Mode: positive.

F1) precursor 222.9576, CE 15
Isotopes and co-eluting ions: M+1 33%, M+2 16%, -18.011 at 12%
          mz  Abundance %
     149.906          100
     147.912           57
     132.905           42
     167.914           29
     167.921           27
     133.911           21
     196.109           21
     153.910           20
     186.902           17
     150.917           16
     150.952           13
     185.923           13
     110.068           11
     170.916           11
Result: Likely inorganic or metal-containing ion. This scan alone may not settle the call. Estimated probability 0.78. tR 0.4 min.

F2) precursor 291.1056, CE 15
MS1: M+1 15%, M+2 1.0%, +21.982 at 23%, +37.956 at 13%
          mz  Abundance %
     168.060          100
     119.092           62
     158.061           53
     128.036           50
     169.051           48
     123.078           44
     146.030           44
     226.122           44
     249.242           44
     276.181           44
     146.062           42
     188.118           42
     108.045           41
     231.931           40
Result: Ion C11H16N4NaO4+, likely [M+Na]+ of C11H16N4O4; structure open. This ion alone may not settle the call. Estimated probability 0.74. tR 0.8 min.
Fragment ions: 108.045 C6H6NO+ (loss of C5H10N3NaO3); 158.061 C10H8NO+ (loss of CH8N3NaO3)

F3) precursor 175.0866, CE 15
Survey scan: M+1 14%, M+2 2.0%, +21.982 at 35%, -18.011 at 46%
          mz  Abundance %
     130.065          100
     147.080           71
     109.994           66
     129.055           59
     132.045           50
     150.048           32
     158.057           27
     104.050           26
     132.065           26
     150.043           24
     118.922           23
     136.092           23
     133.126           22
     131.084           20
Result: Ion formula probably C10H11N2O+. Possibly formed in the source. tR 1.5 min.

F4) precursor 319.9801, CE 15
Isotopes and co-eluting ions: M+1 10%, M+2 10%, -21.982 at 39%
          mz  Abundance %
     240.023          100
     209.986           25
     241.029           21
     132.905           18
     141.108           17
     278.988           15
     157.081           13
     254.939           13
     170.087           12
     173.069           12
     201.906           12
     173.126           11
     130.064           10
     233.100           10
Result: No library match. No confident formula. Precursor loses SO3 to 240.023. tR 1.7 min.

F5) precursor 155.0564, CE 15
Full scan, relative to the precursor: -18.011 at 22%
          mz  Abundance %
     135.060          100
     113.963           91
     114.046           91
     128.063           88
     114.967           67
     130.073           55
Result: Ion formula probably C5H7N4O2+. Possibly formed in the source. Some main peaks are unassigned, so the spectrum may be mixed. tR 1.7 min.

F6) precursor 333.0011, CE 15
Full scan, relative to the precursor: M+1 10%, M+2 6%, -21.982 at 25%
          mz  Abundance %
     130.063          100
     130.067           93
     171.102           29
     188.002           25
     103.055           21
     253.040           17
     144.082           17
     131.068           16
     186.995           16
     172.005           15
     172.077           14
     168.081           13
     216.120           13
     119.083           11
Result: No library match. No confident formula. Low-mass fragments fit 103.055 C8H7+. tR 2.5 min.

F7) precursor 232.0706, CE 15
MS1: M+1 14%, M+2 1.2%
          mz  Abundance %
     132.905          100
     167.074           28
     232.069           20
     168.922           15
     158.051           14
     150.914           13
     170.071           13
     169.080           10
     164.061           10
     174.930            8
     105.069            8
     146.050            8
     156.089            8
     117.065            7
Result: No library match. No confident formula. tR 3.7 min.

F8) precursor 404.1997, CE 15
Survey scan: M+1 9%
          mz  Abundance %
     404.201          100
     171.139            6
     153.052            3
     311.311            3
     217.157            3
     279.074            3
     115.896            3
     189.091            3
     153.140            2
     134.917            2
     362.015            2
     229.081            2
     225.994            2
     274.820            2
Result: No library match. No confident formula. Low-mass fragments fit 171.139 C10H19O2+, 153.140 C9H17N2+. tR 3.8 min.

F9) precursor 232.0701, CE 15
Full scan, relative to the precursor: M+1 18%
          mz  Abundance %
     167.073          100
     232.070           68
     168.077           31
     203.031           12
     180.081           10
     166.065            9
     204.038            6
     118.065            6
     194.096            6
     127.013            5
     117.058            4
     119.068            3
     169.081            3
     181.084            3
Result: Ion formula C14H13ClN+; adduct and structure open. The selected precursor is its M+2 isotope peak. Estimated probability 0.98. tR 4.1 min.

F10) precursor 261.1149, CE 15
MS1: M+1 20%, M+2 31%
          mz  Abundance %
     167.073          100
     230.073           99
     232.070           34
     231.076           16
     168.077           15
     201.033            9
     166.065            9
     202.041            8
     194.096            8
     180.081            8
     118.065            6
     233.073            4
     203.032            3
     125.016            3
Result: [M+H]+ of C15H17ClN2; best candidate, uncertain: 3-(4-chlorophenyl)-N-methyl-3-pyridin-2-ylpropan-1-amine, CNCCC(c1ccc(Cl)cc1)c1ccccn1. Class: Benzene and substituted derivatives. Estimated probability 0.67. tR 4.1 min.
Fragment ions: 118.065 C8H8N+ (loss of C7H10ClN); 202.041 C12H9ClN+ (loss of C3H9N); 230.073 C14H13ClN+ (loss of CH5N)
Structure candidates for C15H17ClN2 [M+H]+, most likely first: 3-(4-chlorophenyl)-N-methyl-3-pyridin-2-ylpropan-1-amine, CNCCC(c1ccc(Cl)cc1)c1ccccn1 67%; other 33%

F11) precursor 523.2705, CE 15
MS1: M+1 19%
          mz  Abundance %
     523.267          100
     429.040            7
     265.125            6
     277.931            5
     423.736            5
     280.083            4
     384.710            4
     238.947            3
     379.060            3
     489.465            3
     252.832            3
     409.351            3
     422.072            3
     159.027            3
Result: Likely multiply charged ion. This ion alone may not settle the call. Estimated probability 0.90. tR 4.3 min.

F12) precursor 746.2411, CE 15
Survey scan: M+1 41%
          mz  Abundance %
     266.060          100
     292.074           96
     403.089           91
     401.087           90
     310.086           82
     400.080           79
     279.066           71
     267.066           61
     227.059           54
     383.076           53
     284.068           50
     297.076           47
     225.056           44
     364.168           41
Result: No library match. Tentative formulas, best first: C39H40NO14+ (96% of fragment height). tR 4.3 min.

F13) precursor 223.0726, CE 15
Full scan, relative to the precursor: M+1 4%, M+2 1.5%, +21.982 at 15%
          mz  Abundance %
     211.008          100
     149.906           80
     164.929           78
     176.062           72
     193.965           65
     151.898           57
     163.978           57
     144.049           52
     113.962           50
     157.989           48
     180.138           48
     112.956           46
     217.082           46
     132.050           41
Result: Likely multiply charged ion. This ion alone may not settle the call. Estimated probability 0.90. tR 4.5 min.

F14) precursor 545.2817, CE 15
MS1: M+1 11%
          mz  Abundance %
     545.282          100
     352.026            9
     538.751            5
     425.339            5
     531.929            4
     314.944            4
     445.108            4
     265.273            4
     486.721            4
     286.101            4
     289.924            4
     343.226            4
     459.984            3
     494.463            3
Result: Likely multiply charged ion. This ion alone may not settle the call. Estimated probability 0.90. tR 4.6 min.

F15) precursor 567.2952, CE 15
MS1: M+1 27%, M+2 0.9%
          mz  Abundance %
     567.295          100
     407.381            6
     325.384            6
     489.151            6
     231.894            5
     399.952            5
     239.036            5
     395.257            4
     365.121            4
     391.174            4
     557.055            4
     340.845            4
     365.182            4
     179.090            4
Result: Likely multiply charged ion. This ion alone may not settle the call. Estimated probability 0.90. tR 4.7 min.

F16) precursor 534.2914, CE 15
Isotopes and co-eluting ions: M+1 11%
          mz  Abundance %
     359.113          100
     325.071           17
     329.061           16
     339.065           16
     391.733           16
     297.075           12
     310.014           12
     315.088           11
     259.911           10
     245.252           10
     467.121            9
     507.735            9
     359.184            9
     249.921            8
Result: Likely multiply charged ion. This ion alone may not settle the call. Estimated probability 0.90. tR 4.8 min.

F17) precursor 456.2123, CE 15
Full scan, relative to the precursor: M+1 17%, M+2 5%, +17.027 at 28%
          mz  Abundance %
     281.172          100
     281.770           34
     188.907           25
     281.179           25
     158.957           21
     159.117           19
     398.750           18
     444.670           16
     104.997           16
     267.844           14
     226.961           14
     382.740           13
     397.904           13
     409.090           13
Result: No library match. No confident formula. Low-mass fragments fit 159.117 C12H15+. tR 4.8 min.

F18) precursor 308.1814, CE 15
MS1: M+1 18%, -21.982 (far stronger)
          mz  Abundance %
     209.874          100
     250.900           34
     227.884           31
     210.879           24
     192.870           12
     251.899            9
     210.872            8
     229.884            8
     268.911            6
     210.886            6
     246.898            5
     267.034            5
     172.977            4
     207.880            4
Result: Ion formula C15H27NNaO4+; adduct and structure open. This ion alone may not settle the call. Some main peaks are unassigned, so the spectrum may be mixed. tR 5.1 min.

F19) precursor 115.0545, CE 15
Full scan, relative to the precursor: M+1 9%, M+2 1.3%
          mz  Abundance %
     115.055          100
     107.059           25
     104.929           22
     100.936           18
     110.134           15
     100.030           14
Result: Ion formula probably C9H7+. Possibly formed in the source. tR 5.5 min.

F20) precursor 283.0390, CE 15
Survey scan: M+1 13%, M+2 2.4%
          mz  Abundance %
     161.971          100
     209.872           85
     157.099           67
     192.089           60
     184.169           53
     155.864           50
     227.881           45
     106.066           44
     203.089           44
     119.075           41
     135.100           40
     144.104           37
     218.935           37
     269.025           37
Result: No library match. No confident formula. Low-mass fragments fit 106.066 C7H8N+. tR 5.6 min.

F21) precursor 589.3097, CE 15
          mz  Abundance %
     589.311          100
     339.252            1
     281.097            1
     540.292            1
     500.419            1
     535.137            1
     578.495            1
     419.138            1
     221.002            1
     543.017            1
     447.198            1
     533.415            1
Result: Likely multiply charged ion. This ion alone may not settle the call. Estimated probability 0.90. The spectrum may be mixed. tR 5.7 min.

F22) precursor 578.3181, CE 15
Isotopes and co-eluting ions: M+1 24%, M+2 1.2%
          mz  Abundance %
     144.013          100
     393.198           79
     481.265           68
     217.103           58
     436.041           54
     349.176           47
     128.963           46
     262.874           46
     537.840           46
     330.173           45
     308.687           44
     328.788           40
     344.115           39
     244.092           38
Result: Likely multiply charged ion. This ion alone may not settle the call. Estimated probability 0.90. tR 5.7 min.

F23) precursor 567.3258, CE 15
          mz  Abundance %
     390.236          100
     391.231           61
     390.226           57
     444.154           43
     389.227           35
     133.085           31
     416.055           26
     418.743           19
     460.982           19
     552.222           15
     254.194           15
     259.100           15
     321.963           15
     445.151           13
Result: Likely multiply charged ion. This ion alone may not settle the call. Estimated probability 0.90. The spectrum may be mixed. tR 5.8 min.

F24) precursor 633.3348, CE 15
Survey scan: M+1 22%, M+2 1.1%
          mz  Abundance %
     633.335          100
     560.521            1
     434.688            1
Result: Likely multiply charged ion. This ion alone may not settle the call. Estimated probability 0.90. tR 5.8 min.

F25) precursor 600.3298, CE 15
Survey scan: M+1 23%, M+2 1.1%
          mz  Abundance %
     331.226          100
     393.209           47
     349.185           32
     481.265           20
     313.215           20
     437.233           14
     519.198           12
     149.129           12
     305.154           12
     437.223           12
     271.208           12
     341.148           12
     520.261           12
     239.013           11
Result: Likely multiply charged ion. This ion alone may not settle the call. Estimated probability 0.90. tR 5.9 min.

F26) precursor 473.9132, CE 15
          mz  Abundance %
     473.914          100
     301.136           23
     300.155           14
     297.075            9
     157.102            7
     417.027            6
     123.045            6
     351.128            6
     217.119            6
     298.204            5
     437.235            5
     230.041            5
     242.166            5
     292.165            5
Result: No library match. No confident formula. Low-mass fragments fit 157.102 C12H13+, 123.045 C7H7O2+. The spectrum may be mixed. tR 6.1 min.

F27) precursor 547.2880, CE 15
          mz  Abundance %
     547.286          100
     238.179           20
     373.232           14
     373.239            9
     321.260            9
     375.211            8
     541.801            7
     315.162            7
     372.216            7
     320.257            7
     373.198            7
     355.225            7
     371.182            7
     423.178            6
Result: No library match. No confident formula. The spectrum may be mixed. tR 6.2 min.

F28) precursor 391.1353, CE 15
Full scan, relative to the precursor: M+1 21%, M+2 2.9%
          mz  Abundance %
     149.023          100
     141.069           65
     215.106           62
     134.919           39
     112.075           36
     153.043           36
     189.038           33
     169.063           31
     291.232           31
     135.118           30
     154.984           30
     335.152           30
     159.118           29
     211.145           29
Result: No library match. No confident formula. Precursor loses C6H8O6 to 215.106. Low-mass fragments fit 159.118 C12H15+, 135.118 C10H15+. tR 6.8 min.

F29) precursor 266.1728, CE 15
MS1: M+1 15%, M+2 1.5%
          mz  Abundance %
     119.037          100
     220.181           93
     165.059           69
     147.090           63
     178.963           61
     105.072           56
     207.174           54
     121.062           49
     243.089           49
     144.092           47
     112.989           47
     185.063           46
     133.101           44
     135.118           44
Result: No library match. No confident formula. tR 6.8 min.

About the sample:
Mass spectrometer: Waters SYNAPT G2-S
